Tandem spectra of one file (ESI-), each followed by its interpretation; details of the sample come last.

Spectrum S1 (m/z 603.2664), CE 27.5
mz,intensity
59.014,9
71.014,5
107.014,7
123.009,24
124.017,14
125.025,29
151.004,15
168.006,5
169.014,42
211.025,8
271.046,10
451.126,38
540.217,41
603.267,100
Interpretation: By mass alone: 125.025 C6H5O3-, 71.014 C3H3O2-, 59.014 C2H3O2-.

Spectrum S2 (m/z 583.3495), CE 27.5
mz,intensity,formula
57.034,8,C3H5O-
59.014,18,C2H3O2-
71.050,8,C4H7O-
73.030,33,C3H5O2-
83.050,30,C5H7O-
85.030,15,C4H5O2-
101.061,7,C5H9O2-
125.025,9,C6H5O3-
125.061,23,C7H9O2-
145.087,92,C7H13O3-
169.015,9,C7H5O5-
319.191,11,C19H27O4-
465.286,44,C26H41O7-
523.328,100,C29H47O8-
Interpretation: Likely formula C29H48O8 ([M+CH3COO]-, ion C31H51O10-). Likely class: Steroids and steroid derivatives. Confidence 0.82.

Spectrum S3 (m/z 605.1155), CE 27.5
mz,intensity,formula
59.014,3,C2H3O2-
71.014,4,C3H3O2-
107.014,10,
123.009,12,
124.017,20,C6H4O3-•
125.025,65,C6H5O3-
139.040,9,C7H7O3-
151.004,9,
168.006,5,
169.014,63,C7H5O5-
313.057,10,C13H13O9-
435.092,4,C20H19O11-
453.100,9,
605.115,100,C27H25O16- (precursor)
Interpretation: [M-H]- of C27H26O16; a weak lead is COc1cc(OC2OC(COC(=O)c3cc(O)c(O)c(O)c3)C(O)C(O)C2OC(=O)c2cc(O)c(O)c(O)c2)ccc1O or something close to it. Confidence 0.52.
Structure candidates for C27H26O16 [M-H]-, most likely first: 10% COc1cc(OC2OC(COC(=O)c3cc(O)c(O)c(O)c3)C(O)C(O)C2OC(=O)c2cc(O)c(O)c(O)c2)ccc1O | 90% none of these

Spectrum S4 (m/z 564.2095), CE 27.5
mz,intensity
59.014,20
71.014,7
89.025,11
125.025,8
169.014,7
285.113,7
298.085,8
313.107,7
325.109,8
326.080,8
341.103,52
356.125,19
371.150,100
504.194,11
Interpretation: By mass alone: 125.025 C6H5O3-, 89.025 C3H5O3-, 71.014 C3H3O2-, 59.014 C2H3O2-.

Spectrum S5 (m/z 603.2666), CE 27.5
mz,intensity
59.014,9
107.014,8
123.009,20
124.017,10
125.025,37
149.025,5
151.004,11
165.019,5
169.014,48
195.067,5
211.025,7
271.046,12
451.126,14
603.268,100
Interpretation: Candidate ion formulas, none certain: C28H43O14- 0.89. Assuming C28H43O14-: main product ions: 271.046 C11H11O8-, 211.025 C9H7O6-, 195.067 C10H11O4-, 169.014 C7H5O5-, 165.019 C8H5O4-, 149.025 C8H5O3-, 125.025 C6H5O3-, 59.014 C2H3O2-.

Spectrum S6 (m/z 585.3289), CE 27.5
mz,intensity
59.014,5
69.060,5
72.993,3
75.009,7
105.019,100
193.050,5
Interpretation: Candidate ion formulas, none certain: C30H49O11- 0.83; C31H45N4O7- 0.12. Assuming C30H49O11-: peaks explained: 193.050 C10H9O4-, 105.019 C3H5O4-, 75.009 C2H3O3-, 59.014 C2H3O2-.

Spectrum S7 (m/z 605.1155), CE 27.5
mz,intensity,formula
71.014,6,C3H3O2-
107.014,10,
123.009,13,
124.017,14,C6H4O3-•
125.025,59,C6H5O3-
151.004,8,
168.007,5,
169.014,83,C7H5O5-
193.014,7,C9H5O5-
211.025,5,C9H7O6-
313.057,32,C13H13O9-
453.105,11,C20H21O12-
465.068,100,C20H17O13-
605.115,31,C27H25O16- (precursor)
Interpretation: [M-H]- of C27H26O16; a weak lead is COc1cc(OC2OC(COC(=O)c3cc(O)c(O)c(O)c3)C(O)C(O)C2OC(=O)c2cc(O)c(O)c(O)c2)ccc1O or something close to it. Confidence 0.52.
Structure candidates for C27H26O16 [M-H]-, most likely first: 10% COc1cc(OC2OC(COC(=O)c3cc(O)c(O)c(O)c3)C(O)C(O)C2OC(=O)c2cc(O)c(O)c(O)c2)ccc1O | 90% none of these

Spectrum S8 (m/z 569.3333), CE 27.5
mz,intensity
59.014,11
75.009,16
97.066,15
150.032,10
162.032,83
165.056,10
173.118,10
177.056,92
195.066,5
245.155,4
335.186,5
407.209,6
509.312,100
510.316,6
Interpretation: Losses from the precursor: C2H4O2 to 509.312. Candidate ion formulas, none certain: C30H49O10- 0.89. Assuming C30H49O10-: fragment formulas: 509.312 C28H45O8-, 407.209 C22H31O7-, 335.186 C19H27O5-, 195.066 C10H11O4-, 177.056 C10H9O3-, 173.118 C9H17O3-, 165.056 C9H9O3-, 97.066 C6H9O-, 75.009 C2H3O3-, 59.014 C2H3O2-.

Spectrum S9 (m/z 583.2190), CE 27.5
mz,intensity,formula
93.035,4,
121.030,6,C7H5O2-
122.037,16,C7H6O2-•
136.017,7,
149.025,17,C8H5O3-
150.032,100,C8H6O3-•
151.040,8,C8H7O3-
165.056,100,C9H9O3-
166.028,4,
180.043,7,
181.051,6,C9H9O4-
195.066,68,C10H11O4-
357.135,9,C20H21O6-
387.145,15,C21H23O7-
Interpretation: Likely formula C31H36O11 ([M-H]-, ion C31H35O11-). Confidence 0.99.
Structure candidates for C31H36O11 [M-H]-, most likely first: 8% Hedyotol C, COc1cc(C(O)C(CO)Oc2c(OC)cc(C3OCC4C(c5ccc(O)c(OC)c5)OCC34)cc2OC)ccc1O | 4% Ficusesquilignan A, COc1cc(C(O)C(CO)Oc2ccc(C3OCC4C(c5cc(OC)c(O)c(OC)c5)OCC34)cc2OC)ccc1O | 88% none of these

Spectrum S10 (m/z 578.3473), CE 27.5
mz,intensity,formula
59.014,24,C2H3O2-
61.988,4,
78.959,24,O3P-
80.965,15,
168.044,4,
209.119,4,C12H17O3-
210.122,3,
224.070,10,C7H15NO5P-
279.233,100,C18H31O2-
280.236,5,
504.310,60,C25H47NO7P-
505.313,5,
Interpretation: Likely the lipid LPC 18:2 (C26H50NO7P, [M+CH3COO]-). Confidence 0.87.

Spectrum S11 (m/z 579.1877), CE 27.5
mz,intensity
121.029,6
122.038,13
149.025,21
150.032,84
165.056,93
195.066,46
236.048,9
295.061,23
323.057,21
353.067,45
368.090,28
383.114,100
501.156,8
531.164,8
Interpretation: Candidate ion formulas, none certain: C31H31O11- 0.83. The first would be C31H32O11 as [M-H]-. Assuming C31H31O11-: fragment formulas: 501.156 C29H25O8-, 383.114 C21H19O7-, 353.067 C19H13O7-, 323.057 C18H11O6-, 295.061 C17H11O5-, 195.066 C10H11O4-, 165.056 C9H9O3-, 149.025 C8H5O3-, 121.029 C7H5O2-.

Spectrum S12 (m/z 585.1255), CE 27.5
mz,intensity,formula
71.014,11,C3H3O2-
107.014,20,
115.003,13,C4H3O4-
123.009,45,
124.017,44,C6H4O3-•
125.025,100,C6H5O3-
133.015,29,C4H5O5-
135.045,11,C8H7O2-
139.004,11,
151.004,18,
168.008,21,C7H4O5-•
169.014,98,C7H5O5-
415.118,14,C25H19O6-
433.135,45,
Interpretation: Likely formula C28H26O14 ([M-H]-, ion C28H25O14-). Confidence 0.82.

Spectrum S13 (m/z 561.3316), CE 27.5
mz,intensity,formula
78.959,16,O3P-
152.997,5,C3H6O5P-
224.070,6,C7H15NO5P-
279.233,100,C18H31O2-
280.236,4,
504.310,70,C25H47NO7P-
505.316,4,
533.859,3,
Interpretation: Ion formula probably C27H50N2O8P-. Confidence 0.50.
Structure candidates for C27H51N2O8P [M-H]-, most likely first: 13% CCCCCC=CCC=CCCCCCCCC(=O)OCC(COP(=O)(O)OCCN(C)C)OC(=O)NC (in silico) | 87% none of these

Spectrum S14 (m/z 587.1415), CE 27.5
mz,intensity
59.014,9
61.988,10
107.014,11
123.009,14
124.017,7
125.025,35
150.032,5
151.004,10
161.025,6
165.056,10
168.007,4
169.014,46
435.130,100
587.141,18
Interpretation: By mass alone: 125.025 C6H5O3-, 59.014 C2H3O2-. Candidate ion formulas, none certain: C29H23N4O10- 0.09. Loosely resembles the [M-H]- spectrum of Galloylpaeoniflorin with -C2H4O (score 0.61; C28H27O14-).

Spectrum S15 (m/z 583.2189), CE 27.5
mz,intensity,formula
93.035,4,
122.037,14,C7H6O2-•
149.024,17,C8H5O3-
150.032,92,C8H6O3-•
165.056,100,C9H9O3-
180.043,7,
195.066,62,C10H11O4-
323.092,4,
327.088,6,C18H15O6-
339.087,9,C19H15O6-
342.111,5,
354.111,4,
357.135,21,C20H21O6-
369.135,21,C21H21O6-
Interpretation: [M-H]- of C31H36O11; a weak lead is buddlenol B, COc1cc(C(O)C(CO)Oc2c(OC)cc(C3Oc4c(OC)cc(C=CCO)cc4C3CO)cc2OC)ccc1O or something close to it. Confidence 0.51.
Structure candidates for C31H36O11 [M-H]-, most likely first: 35% buddlenol B, COc1cc(C(O)C(CO)Oc2c(OC)cc(C3Oc4c(OC)cc(C=CCO)cc4C3CO)cc2OC)ccc1O | 3% Ficusesquilignan A, COc1cc(C(O)C(CO)Oc2ccc(C3OCC4C(c5cc(OC)c(O)c(OC)c5)OCC34)cc2OC)ccc1O | 62% none of these

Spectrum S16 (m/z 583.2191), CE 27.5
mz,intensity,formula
122.038,12,C7H6O2-•
149.024,21,C8H5O3-
150.032,90,C8H6O3-•
164.048,4,
165.056,100,C9H9O3-
180.043,7,
195.066,65,C10H11O4-
327.087,8,C18H15O6-
339.087,9,C19H15O6-
342.112,6,
354.112,5,
357.135,23,C20H21O6-
369.135,22,C21H21O6-
535.197,11,C30H31O9-
Interpretation: [M-H]- of C31H36O11; a weak lead is buddlenol B, COc1cc(C(O)C(CO)Oc2c(OC)cc(C3Oc4c(OC)cc(C=CCO)cc4C3CO)cc2OC)ccc1O or something close to it. Confidence 0.51.
Structure candidates for C31H36O11 [M-H]-, most likely first: 35% buddlenol B, COc1cc(C(O)C(CO)Oc2c(OC)cc(C3Oc4c(OC)cc(C=CCO)cc4C3CO)cc2OC)ccc1O | 3% Ficusesquilignan A, COc1cc(C(O)C(CO)Oc2ccc(C3OCC4C(c5cc(OC)c(O)c(OC)c5)OCC34)cc2OC)ccc1O | 62% none of these

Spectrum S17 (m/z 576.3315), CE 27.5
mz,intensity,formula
59.014,23,C2H3O2-
78.959,28,O3P-
152.995,5,C3H6O5P-
224.070,10,C7H15NO5P-
277.217,100,C18H29O2-
502.295,74,C25H45NO7P-
Interpretation: Likely formula C26H48NO7P ([M+CH3COO]-, ion C28H51NO9P-). Likely class: Glycerophospholipids. Confidence 0.85.

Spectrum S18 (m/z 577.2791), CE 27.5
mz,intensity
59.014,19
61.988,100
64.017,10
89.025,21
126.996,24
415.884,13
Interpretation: By mass alone: 89.025 C3H5O3-, 59.014 C2H3O2-.

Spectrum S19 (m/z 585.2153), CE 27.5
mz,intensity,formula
82.030,16,C4H4NO-
96.045,8,C5H6NO-
107.014,9,
123.009,10,
124.017,14,C6H4O3-•
125.025,34,C6H5O3-
127.051,11,C5H7N2O2-
128.036,59,C5H6NO3-
145.062,17,C5H9N2O3-
169.014,33,C7H5O5-
242.067,16,C10H12NO6-
243.071,10,
243.098,100,C10H15N2O5-
433.135,42,C18H25O12-
Interpretation: Ion formula probably C22H37N2O16-. Confidence 0.58.

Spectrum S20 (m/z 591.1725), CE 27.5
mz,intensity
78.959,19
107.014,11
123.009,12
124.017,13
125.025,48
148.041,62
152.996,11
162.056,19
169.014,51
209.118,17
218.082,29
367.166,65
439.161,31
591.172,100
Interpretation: By mass alone: 125.025 C6H5O3-.

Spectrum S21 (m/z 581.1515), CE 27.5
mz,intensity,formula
59.014,18,C2H3O2-
81.035,19,C5H5O-
123.045,29,C7H7O2-
125.025,65,C6H5O3-
167.035,62,C8H7O4-
169.014,17,C7H5O5-
179.035,19,C9H7O4-
197.046,20,C9H9O5-
209.046,90,C10H9O5-
239.056,100,C11H11O6-
269.067,43,C12H13O7-
329.089,17,C14H17O9-
371.077,35,C19H15O8-
401.087,27,C20H17O9-
Interpretation: [M-H]- of C26H30O15; probably O=C1CC(c2ccc(O)c(O)c2)Oc2c1c(OC1OC(CO)C(O)C(O)C1O)cc(O)c2C1OCC(O)C(O)C1O or a near isomer. Confidence 0.73.

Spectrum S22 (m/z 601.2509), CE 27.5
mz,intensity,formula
69.083,18,
107.014,16,
125.025,46,C6H5O3-
149.025,20,C8H5O3-
150.033,83,C8H6O3-•
165.056,100,C9H9O3-
169.014,89,C7H5O5-
179.035,14,C9H7O4-
183.103,25,C10H15O3-
194.059,11,C10H10O4-•
195.066,41,C10H11O4-
209.082,26,C11H13O4-
343.119,15,
426.104,12,
Interpretation: Ion formula probably C28H41O14-. Confidence 0.81.

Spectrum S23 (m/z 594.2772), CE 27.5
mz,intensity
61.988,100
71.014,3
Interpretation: Candidate ion formulas, none certain: C26H44NO14- 0.89; C27H48NO9S2- 0.09.

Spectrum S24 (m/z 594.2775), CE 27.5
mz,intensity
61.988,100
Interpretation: Candidate ion formulas, none certain: C26H44NO14- 0.89; C27H48NO9S2- 0.09.

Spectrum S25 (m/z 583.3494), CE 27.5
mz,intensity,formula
57.035,8,C3H5O-
59.014,17,C2H3O2-
71.050,7,C4H7O-
73.030,31,C3H5O2-
83.050,26,C5H7O-
85.030,17,C4H5O2-
88.988,11,C2HO4-
101.061,7,C5H9O2-
109.066,7,C7H9O-
125.061,22,C7H9O2-
145.087,94,C7H13O3-
319.192,12,C19H27O4-
465.286,49,C26H41O7-
523.328,100,C29H47O8-
Interpretation: Likely formula C29H48O8 ([M+CH3COO]-, ion C31H51O10-). Likely class: Steroids and steroid derivatives. Confidence 0.82.

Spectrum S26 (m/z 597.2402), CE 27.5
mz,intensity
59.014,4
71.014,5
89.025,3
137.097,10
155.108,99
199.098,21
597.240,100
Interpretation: Candidate ion formulas, none certain: C25H41O16- 0.70; C36H38O6P- 0.21. Assuming C25H41O16-: assigned ions: 199.098 C10H15O4-, 155.108 C9H15O2-, 137.097 C9H13O-, 71.014 C3H3O2-, 59.014 C2H3O2-.

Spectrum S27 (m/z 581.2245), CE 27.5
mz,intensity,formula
59.014,35,C2H3O2-
61.988,18,
107.014,18,
123.009,15,
125.025,71,C6H5O3-
151.004,48,
168.007,18,C7H4O5-•
169.014,48,C7H5O5-
178.999,61,
211.025,62,C9H7O6-
271.046,100,C11H11O8-
331.068,29,C13H15O10-
341.102,22,C19H17O6-
371.150,36,C21H23O6-
Interpretation: Ion formula probably C28H37O13-. Confidence 0.79.

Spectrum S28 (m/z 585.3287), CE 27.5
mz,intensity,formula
59.014,38,C2H3O2-
71.014,21,C3H3O2-
78.959,22,
89.025,11,C3H5O3-
96.970,25,
101.025,12,C4H5O3-
165.128,17,C11H17O-
183.139,57,C11H19O2-
195.139,18,C12H19O2-
213.150,21,C12H21O3-
227.129,41,C12H19O4-
375.202,34,C18H31O8-
487.343,35,
585.329,100,C30H49O11- (precursor)
Interpretation: Ion formula probably C30H49O11-. Confidence 0.62.

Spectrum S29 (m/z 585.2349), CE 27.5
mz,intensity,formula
61.988,7,
121.030,6,C7H5O2-
122.038,17,C7H6O2-•
149.025,36,C8H5O3-
150.033,97,C8H6O3-•
164.048,8,
165.056,100,C9H9O3-
195.067,60,C10H11O4-
328.133,8,
344.128,6,
359.150,22,C20H23O6-
371.150,15,C21H23O6-
507.203,9,C29H31O8-
537.214,47,C30H33O9-
Interpretation: [M-H]- of C31H38O11; a weak lead is COc1cc(C(O)C(CO)Oc2c(OC)cc(C3Oc4c(OC)cc(CCCO)cc4C3CO)cc2OC)ccc1O or something close to it. Confidence 0.51.
Structure candidates for C31H38O11 [M-H]-, most likely first: 28% COc1cc(C(O)C(CO)Oc2c(OC)cc(C3Oc4c(OC)cc(CCCO)cc4C3CO)cc2OC)ccc1O | 72% none of these

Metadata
Source given for the study: Stachyurus yunnanensis
Acquired on: Q Exactive
Data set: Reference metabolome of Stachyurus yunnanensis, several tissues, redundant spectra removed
